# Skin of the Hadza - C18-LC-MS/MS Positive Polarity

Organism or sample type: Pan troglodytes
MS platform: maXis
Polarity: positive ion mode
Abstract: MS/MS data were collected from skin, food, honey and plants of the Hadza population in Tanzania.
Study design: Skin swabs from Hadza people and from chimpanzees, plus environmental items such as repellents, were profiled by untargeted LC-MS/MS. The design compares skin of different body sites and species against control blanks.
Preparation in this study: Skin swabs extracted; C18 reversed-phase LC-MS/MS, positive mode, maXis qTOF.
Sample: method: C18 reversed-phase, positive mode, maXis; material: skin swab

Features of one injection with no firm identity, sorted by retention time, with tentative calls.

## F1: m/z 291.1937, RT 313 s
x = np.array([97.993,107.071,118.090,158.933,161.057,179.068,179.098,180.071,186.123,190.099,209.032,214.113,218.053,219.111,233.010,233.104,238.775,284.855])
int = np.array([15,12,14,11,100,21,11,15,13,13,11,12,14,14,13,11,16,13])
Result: The ion is C18H27O3+. This scan alone may not settle the call. Some main peaks are unassigned, so the spectrum may be mixed.

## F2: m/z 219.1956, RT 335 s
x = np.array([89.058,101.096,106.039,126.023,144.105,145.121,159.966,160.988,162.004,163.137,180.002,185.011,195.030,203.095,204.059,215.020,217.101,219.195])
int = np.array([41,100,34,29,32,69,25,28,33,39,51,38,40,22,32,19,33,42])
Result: Tentative composition C12H27O3+. Some main peaks are unassigned, so the spectrum may be mixed.

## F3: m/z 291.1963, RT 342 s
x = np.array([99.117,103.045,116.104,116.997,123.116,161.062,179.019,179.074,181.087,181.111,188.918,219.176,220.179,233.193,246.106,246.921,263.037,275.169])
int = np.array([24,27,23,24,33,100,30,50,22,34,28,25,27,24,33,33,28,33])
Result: Tentative composition C18H27O3+. Some main peaks are unassigned, so the spectrum may be mixed.

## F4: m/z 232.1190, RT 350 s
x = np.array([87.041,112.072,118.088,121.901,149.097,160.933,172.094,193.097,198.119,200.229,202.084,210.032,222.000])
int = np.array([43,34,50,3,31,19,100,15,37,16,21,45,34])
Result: Tentative composition C10H18NO5+. The call may need more than this one scan. Some main peaks are unassigned, so the spectrum may be mixed.

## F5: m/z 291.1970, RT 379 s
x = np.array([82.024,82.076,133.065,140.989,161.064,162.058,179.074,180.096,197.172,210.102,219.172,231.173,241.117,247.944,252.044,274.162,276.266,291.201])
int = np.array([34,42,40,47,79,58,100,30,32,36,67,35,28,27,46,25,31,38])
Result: The ion is C18H27O3+. Some main peaks are unassigned, so the spectrum may be mixed.

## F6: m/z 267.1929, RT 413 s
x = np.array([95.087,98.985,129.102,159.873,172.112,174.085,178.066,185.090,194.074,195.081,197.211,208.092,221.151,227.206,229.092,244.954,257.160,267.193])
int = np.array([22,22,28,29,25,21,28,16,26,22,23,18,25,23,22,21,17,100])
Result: Losses from the precursor: C2H6O to 221.151.

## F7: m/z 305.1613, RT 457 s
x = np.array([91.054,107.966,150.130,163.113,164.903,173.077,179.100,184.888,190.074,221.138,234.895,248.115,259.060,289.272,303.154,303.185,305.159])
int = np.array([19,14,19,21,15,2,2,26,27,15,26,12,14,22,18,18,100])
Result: Fragments with one fitting formula: 163.113 C11H15O+, 91.054 C7H7+.

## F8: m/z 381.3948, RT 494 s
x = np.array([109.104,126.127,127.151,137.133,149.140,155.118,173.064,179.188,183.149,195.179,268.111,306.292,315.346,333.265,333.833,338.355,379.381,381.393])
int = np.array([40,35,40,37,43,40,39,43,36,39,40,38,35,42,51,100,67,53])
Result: Fragments with one fitting formula: 149.140 C5H17N4O+, 137.133 C10H17+.

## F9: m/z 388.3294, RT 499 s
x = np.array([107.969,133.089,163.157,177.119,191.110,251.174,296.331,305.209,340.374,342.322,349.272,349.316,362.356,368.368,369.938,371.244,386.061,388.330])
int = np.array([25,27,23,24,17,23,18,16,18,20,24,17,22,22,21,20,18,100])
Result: Losses from the precursor: CH2O2 to 342.322. Fragments with one fitting formula: 163.157 C6H19N4O+.

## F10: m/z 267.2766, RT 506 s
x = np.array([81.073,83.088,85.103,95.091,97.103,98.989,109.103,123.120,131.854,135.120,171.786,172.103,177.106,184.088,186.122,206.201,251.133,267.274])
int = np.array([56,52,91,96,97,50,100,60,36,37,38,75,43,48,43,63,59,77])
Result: No confident match or formula.

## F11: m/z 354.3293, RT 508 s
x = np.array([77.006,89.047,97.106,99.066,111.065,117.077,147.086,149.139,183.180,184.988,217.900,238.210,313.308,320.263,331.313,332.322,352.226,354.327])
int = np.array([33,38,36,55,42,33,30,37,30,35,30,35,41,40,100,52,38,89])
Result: Fragments with one fitting formula: 149.139 C5H17N4O+, 99.066 C3H7N4+.

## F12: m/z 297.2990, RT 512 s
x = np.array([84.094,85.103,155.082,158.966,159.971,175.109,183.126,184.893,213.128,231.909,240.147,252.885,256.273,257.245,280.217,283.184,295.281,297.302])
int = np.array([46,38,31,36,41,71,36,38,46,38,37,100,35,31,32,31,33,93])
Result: Unknown.

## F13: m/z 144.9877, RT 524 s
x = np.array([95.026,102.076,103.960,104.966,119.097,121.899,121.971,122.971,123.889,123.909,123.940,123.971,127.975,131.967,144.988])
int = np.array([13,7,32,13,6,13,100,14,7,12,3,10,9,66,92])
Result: Reads as inorganic or metal-containing ion. (p = 0.80)

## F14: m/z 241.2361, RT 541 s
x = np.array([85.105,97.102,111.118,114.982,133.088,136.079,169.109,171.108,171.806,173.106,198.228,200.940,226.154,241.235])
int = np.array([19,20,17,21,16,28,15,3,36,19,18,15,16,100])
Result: Not annotated.

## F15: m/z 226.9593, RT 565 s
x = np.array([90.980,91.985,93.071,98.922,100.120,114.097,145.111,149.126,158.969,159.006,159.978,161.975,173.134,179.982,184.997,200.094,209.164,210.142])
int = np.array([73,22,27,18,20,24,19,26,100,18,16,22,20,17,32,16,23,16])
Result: Unassigned.

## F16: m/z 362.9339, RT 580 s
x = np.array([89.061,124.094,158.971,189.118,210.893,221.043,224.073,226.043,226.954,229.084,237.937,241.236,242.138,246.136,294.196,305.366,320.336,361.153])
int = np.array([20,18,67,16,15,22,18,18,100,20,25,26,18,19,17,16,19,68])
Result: Fragments with one fitting formula: 89.061 C4H9O2+.

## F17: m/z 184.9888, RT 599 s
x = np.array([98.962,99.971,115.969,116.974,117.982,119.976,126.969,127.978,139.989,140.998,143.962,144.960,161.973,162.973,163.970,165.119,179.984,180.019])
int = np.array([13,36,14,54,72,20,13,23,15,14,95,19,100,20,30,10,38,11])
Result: Losses from the precursor: CO2 to 140.998.
